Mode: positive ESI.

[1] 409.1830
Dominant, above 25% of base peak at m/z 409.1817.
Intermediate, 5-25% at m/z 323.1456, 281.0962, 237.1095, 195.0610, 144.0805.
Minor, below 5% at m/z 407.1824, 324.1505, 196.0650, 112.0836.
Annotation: Unassigned. Retention 9.3 min.

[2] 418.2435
Dominant, above 25% of base peak at m/z 183.1014 [C10H15O3+], 115.0739 [C6H11O2+], 97.0627 [C6H9O+].
Intermediate, 5-25% at m/z 337.1603 [C18H25O6+ (C2H11NO2 lost)], 309.1298, 223.0936 [C12H15O4+], 201.1116 [C10H17O4+], 173.0811 [C8H13O4+], 155.0698 [C8H11O3+], 98.0660.
Annotation: Ion C20H36NO8+, likely [M+NH4]+ of C20H32O8; structure open. Another ion of the same compound would help confirm this. Retention 10.0 min.

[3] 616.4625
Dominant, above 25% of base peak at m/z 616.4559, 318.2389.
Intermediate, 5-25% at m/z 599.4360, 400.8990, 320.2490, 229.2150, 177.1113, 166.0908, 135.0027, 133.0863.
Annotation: Losses from the precursor: NH3 to 599.4360. Retention 10.3 min.

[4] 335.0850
Dominant, above 25% of base peak at m/z 335.0839 [precursor], 149.0573, 106.0487.
Intermediate, 5-25% at m/z 207.9725, 204.9775, 187.9631, 185.9892, 146.0979 [C7H16NS+], 105.0317, 95.0835.
Annotation: Tentative composition C14H20N2NaO2S2+. Another ion of the same compound would help confirm this. Retention 9.1 min.

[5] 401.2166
Dominant, above 25% of base peak at m/z 115.0736 [C6H11O2+], 97.0629 [C6H9O+].
Intermediate, 5-25% at m/z 201.1142, 183.1017 [C10H15O3+], 133.0635 [C9H9O+], 119.0824, 98.0665.
Minor, below 5% at m/z 173.0805 [C8H13O4+], 155.0672 [C8H11O3+], 107.9658.
Annotation: Ion C20H33O8+, likely [M+H]+ of C20H32O8; structure open. Another ion of the same compound would help confirm this. Retention 10.0 min.

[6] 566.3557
Dominant, above 25% of base peak at m/z 566.3538 [precursor], 454.2735, 453.2737, 325.2341, 177.1124, 133.0656, 102.0648 [C3H8N3O+].
Intermediate, 5-25% at m/z 553.4273, 133.0832, 103.0532 [C8H7+].
Annotation: Ion C31H49N3NaO5+, likely [M+Na]+ of C31H49N3O5; structure open. Another ion of the same compound would help confirm this. Retention 11.4 min.

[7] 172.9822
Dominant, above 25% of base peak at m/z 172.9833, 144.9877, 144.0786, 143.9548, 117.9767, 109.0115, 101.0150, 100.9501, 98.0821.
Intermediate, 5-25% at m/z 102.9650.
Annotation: Tentative composition C5H5N2OS2+. This spectrum alone may not be enough to confirm it. Retention 8.4 min.

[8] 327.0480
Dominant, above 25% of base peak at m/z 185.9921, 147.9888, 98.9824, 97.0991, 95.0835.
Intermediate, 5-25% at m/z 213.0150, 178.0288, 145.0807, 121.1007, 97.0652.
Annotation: Low-mass fragments fit 121.1007 C9H13+, 97.0991 C7H13+. Retention 8.3 min.

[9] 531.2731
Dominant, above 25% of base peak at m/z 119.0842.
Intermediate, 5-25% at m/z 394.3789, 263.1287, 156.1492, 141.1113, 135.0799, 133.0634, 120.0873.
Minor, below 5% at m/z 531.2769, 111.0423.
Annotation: Unassigned. Retention 12.5 min.

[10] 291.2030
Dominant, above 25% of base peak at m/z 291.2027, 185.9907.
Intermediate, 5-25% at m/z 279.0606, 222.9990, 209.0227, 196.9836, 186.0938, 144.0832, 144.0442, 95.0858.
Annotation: Low-mass fragments fit 95.0858 C7H11+. Retention 8.0 min.

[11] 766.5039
Dominant, above 25% of base peak at m/z 766.5063 [precursor], 451.2924, 340.2581, 338.2076, 316.2209, 298.2112, 227.1745 [C12H23N2O2+], 225.1232, 203.1388 [C9H19N2O3+], 199.1800 [C11H23N2O+].
Annotation: Tentatively CCCC(=O)NC1C(=O)NC(C)C(=O)NC(CC(C)C)C(=O)NC(CC(C)C)C(=O)NC(CC(C)C)C(=O)NC(CC(C)C)C(=O)NC(C)C(=O)OC1C or a related isomer (C38H67N7O9, [M+H]+). Retention 9.4 min.
Possible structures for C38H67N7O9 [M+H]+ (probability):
  CCCC(=O)NC1C(=O)NC(C)C(=O)NC(CC(C)C)C(=O)NC(CC(C)C)C(=O)NC(CC(C)C)C(=O)NC(CC(C)C)C(=O)NC(C)C(=O)OC1C 0.36
  other 0.64

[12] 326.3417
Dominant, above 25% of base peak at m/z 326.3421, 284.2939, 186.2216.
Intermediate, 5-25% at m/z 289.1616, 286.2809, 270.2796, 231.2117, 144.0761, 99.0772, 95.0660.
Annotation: Tentative composition C21H44NO+. A better scan would help confirm this. Retention 14.5 min.

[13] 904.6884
Dominant, above 25% of base peak at m/z 904.6879 [precursor], 177.1112 [C8H17O4+], 133.0844 [C6H13O3+].
Intermediate, 5-25% at m/z 887.6658 [C46H95O15+ (NH3 lost)], 385.3644 [C24H49O3+], 362.9236, 355.0710, 341.3408 [C22H45O2+], 226.9520, 117.0898 [C6H13O2+].
Annotation: Ion C46H98NO15+, likely [M+NH4]+ of C46H94O15; structure open. Retention 14.6 min.
Possible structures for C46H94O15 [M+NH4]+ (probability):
  CCCCCCCCCCCCCCCCCCOCCOCCOCCOCCOCCOCCOCCOCCOCCOCCOCCOCCOCCOCCO 0.35
  other 0.65

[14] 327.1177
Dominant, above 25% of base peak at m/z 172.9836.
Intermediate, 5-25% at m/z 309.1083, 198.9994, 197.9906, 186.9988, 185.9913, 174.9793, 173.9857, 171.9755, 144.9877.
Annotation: Losses from the precursor: H2O to 309.1083. Tentative formulas, best first: C11H23N2O7S+, score 0.11. Retention 9.8 min.

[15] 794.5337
Dominant, above 25% of base peak at m/z 794.5363 [precursor], 479.3231, 384.2483, 366.2383, 340.2606, 316.2234, 298.2118, 253.1545, 227.1745 [C12H23N2O2+], 203.1381 [C9H19N2O3+].
Annotation: Likely Taxlllaid C, CC(C)CCC(=O)NC1C(=O)NC(C)C(=O)NC(CC(C)C)C(=O)NC(CC(C)C)C(=O)NC(CC(C)C)C(=O)NC(CC(C)C)C(=O)NC(C)C(=O)OC1C or a close isomer (C40H71N7O9, [M+H]+). Retention 10.1 min.
Possible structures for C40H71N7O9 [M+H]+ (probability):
  Taxlllaid C, CC(C)CCC(=O)NC1C(=O)NC(C)C(=O)NC(CC(C)C)C(=O)NC(CC(C)C)C(=O)NC(CC(C)C)C(=O)NC(CC(C)C)C(=O)NC(C)C(=O)OC1C 0.24
  CCC(C)CC(=O)NC1C(=O)NC(C)C(=O)NC(CC(C)C)C(=O)NC(CC(C)C)C(=O)NC(CC(C)C)C(=O)NC(CC(C)C)C(=O)NC(C)C(=O)OC1C 0.04
  other 0.72

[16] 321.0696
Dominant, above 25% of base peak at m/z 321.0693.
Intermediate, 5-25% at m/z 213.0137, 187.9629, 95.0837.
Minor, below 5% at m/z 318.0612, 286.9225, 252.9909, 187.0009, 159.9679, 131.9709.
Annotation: No annotation. Retention 8.2 min.

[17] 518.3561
Dominant, above 25% of base peak at m/z 518.3553 [precursor].
Intermediate, 5-25% at m/z 419.2875, 306.2030.
Minor, below 5% at m/z 420.2921, 401.2800 [C24H37N2O3+], 395.1369, 386.1833, 385.1786, 285.2245 [C17H30N2Na+], 154.0828 [C6H13NNaO2+].
Annotation: Ion C27H49N3NaO5+, likely [M+Na]+ of C27H49N3O5; structure open. A better scan would help confirm this. Retention 11.0 min.

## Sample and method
Organism: Xenorhabdus
Instrument: impact
Preparation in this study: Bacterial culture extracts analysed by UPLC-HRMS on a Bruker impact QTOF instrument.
Data set: Xenorhabdus Photorhabdus GoetheUni
Tags: Xenorhabdus, Photorhabus
